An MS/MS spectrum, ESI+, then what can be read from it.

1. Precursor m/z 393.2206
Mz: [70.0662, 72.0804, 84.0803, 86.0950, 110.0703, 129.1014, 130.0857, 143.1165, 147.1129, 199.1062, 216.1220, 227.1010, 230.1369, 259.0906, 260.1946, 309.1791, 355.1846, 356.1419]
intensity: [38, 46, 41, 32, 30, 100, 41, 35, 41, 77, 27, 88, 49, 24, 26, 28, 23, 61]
Best ion formula, uncertain: C17H33N2O8+. This scan alone may not settle the call. Elutes at 2.7 min.

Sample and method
Source given for the study: food metagenome
Acquired on: maXis
Preparation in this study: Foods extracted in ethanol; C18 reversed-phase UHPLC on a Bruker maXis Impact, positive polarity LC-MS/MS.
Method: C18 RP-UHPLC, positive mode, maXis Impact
Dose: 10x dilution
Material: food
Extract: ethanol
Dataset: FOOD Project - Plate 1
